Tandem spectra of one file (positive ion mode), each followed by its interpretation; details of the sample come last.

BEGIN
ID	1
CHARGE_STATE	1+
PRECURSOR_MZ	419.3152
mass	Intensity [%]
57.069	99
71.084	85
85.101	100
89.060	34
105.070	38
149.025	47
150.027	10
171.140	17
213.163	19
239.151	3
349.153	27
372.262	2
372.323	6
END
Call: Low-mass fragments fit 105.070 C8H9+, 89.060 C4H9O2+, 85.101 C6H13+, 57.069 C4H9+. Retention time: 629 s.

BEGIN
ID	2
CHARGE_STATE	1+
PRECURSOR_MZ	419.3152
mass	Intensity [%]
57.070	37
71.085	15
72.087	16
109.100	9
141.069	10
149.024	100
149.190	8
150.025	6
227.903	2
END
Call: [M+H]+ of C26H42O4; a weak lead is Diisononyl phthalate, CC(C)CCCCCCOC(=O)c1ccccc1C(=O)OCCCCCCC(C)C or something close to it. Class: Benzene and substituted derivatives. This scan alone may not settle the call. Retention time: 629 s.
Chance of each structure for C26H42O4 [M+H]+: Diisononyl phthalate, CC(C)CCCCCCOC(=O)c1ccccc1C(=O)OCCCCCCC(C)C 34%; Bis(3,5,5-trimethylhexyl) phthalate, CC(CCOC(=O)c1ccccc1C(=O)OCCC(C)CC(C)(C)C)CC(C)(C)C 8%; CC(C)CCCCCCCOC(=O)c1ccccc1C(=O)OCCCCCC(C)C 6%; Dinonyl phthalate, CCCCCCCCCOC(=O)c1ccccc1C(=O)OCCCCCCCCC 3%; bis(2,6-dimethylheptyl) benzene-1,2-dicarboxylate, CC(C)CCCC(C)COC(=O)c1ccccc1C(=O)OCC(C)CCCC(C)C 3%; other 46%
Fragment ions: 149.024 C8H5O3+; 109.100 C8H13+; 71.085 C5H11+; 57.070 C4H9+

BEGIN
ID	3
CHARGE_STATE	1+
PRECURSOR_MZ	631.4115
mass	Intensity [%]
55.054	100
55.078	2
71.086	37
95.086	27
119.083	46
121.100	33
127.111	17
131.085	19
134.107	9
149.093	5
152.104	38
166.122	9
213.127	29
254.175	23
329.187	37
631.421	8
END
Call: Low-mass fragments fit 131.085 C10H11+, 95.086 C7H11+, 71.086 C5H11+, 55.054 C4H7+. Retention time: 629 s.

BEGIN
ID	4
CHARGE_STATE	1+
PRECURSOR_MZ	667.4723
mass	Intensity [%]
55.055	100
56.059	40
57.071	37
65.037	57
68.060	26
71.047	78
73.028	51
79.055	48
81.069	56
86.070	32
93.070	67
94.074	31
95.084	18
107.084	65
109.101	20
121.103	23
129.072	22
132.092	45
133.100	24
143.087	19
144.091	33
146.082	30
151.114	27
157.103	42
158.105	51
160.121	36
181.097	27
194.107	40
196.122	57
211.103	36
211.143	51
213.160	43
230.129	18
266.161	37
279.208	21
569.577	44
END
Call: Low-mass fragments fit 109.101 C8H13+, 93.070 C7H9+, 73.028 C3H5O2+, 55.055 C4H7+. Retention time: 630 s.

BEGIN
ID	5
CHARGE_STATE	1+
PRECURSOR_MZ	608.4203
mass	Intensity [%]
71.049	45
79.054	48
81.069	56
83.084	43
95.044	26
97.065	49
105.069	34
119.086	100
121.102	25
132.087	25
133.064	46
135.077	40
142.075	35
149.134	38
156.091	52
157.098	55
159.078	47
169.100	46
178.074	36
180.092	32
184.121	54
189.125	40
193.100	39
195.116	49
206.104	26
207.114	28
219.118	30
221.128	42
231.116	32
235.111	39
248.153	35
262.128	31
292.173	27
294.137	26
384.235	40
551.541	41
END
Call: Low-mass fragments fit 119.086 C9H11+, 105.069 C8H9+, 81.069 C6H9+, 79.054 C6H7+. Retention time: 631 s.

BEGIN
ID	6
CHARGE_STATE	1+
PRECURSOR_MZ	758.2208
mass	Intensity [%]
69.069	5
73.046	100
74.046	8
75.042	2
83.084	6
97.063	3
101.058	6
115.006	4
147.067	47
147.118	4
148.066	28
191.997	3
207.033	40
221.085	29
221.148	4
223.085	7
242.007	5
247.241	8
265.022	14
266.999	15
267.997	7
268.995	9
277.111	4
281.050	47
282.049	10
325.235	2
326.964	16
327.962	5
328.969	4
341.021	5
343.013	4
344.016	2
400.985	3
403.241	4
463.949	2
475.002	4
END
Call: Reads as siloxane background ion. Retention time: 632 s.

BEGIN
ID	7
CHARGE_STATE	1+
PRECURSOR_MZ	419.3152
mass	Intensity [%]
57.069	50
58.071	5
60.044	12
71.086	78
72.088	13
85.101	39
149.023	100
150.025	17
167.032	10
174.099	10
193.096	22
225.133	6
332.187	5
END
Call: Low-mass fragments fit 85.101 C6H13+, 71.086 C5H11+, 60.044 C2H6NO+, 57.069 C4H9+. Retention time: 632 s.

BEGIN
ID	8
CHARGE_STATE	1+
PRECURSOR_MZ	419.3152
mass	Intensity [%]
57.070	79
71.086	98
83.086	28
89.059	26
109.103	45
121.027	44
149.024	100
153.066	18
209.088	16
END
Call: Ion C26H43O4+, likely [M+H]+ of C26H42O4; structure open. Class: Benzene and substituted derivatives. This scan alone may not settle the call. Retention time: 632 s.
Chance of each structure for C26H42O4 [M+H]+: Diisononyl phthalate, CC(C)CCCCCCOC(=O)c1ccccc1C(=O)OCCCCCCC(C)C 30%; Bis(3,5,5-trimethylhexyl) phthalate, CC(CCOC(=O)c1ccccc1C(=O)OCCC(C)CC(C)(C)C)CC(C)(C)C 10%; other 60%
Fragment ions: 83.086 C6H11+; 71.086 C5H11+; 57.070 C4H9+

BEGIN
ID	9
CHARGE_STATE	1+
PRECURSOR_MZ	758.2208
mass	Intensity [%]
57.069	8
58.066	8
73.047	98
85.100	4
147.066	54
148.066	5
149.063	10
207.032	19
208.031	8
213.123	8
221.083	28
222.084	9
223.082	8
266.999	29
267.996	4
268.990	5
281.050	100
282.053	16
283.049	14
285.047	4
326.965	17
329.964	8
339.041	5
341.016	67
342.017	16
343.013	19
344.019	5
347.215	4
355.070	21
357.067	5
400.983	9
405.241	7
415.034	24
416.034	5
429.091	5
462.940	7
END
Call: Low-mass fragments fit 58.066 C3H8N+, 57.069 C4H9+. Retention time: 633 s.

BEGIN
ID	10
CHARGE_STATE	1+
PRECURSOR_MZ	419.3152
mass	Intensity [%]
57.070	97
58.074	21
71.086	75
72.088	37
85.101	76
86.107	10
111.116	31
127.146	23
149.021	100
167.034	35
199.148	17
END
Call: Low-mass fragments fit 111.116 C8H15+, 85.101 C6H13+, 71.086 C5H11+, 57.070 C4H9+. Retention time: 634 s.

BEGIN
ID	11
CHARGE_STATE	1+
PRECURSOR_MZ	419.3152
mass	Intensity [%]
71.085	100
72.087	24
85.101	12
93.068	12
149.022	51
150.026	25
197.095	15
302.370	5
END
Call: Ion C26H43O4+, likely [M+H]+ of C26H42O4; structure open. Class: Benzene and substituted derivatives. This scan alone may not settle the call. Retention time: 635 s.
Fragment ions: 197.095 C14H13O+; 85.101 C6H13+; 71.085 C5H11+

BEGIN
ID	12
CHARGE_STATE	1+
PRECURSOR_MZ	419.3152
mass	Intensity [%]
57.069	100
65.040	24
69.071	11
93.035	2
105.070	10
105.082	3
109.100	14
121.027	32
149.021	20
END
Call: Ion C26H43O4+, likely [M+H]+ of C26H42O4; structure open. Class: Benzene and substituted derivatives. This scan alone may not settle the call. Retention time: 635 s.
Fragment ions: 109.100 C8H13+; 105.070 C8H9+; 57.069 C4H9+

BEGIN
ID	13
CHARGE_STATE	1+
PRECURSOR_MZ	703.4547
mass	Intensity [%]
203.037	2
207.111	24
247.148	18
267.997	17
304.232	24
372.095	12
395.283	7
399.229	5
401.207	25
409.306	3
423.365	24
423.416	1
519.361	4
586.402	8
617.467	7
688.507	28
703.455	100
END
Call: Best ion formula, uncertain: C42H64NaO7+. This scan alone may not settle the call. Retention time: 635 s.

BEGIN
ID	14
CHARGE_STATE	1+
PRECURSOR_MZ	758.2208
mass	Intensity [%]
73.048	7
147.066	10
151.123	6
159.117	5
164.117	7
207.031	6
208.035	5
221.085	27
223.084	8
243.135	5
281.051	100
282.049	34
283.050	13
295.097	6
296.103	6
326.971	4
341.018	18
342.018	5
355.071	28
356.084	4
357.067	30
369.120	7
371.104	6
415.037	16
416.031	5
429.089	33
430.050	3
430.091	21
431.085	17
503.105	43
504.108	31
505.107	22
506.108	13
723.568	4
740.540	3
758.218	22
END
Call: Low-mass fragments fit 159.117 C12H15+, 151.123 C9H15N2+. Retention time: 636 s.

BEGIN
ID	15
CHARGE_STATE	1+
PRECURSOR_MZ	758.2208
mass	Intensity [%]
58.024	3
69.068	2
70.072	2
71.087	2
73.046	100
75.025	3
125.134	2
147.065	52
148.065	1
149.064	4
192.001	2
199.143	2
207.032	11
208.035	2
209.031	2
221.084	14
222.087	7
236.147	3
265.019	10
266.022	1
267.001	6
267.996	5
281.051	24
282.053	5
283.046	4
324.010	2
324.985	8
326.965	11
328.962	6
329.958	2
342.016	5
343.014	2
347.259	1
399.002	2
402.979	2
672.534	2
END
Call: Reads as siloxane background ion. Retention time: 637 s.

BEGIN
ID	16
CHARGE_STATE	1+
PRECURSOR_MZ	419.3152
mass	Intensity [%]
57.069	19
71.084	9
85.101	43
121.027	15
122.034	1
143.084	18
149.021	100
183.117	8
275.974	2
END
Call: Ion formula C26H43O4+; adduct and structure open. This scan alone may not settle the call. Much of the strong signal is not assigned to this ion. Retention time: 638 s.

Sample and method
Organism: Tunicata
MS platform: 6545 Q-TOF LC/MS
Preparation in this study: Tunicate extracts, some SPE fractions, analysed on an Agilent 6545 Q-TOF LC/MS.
Material: tunicate
Method: Agilent 6545 Q-TOF LC/MS
Data set: South African Tunicate 2018 collection in Algoa Bay
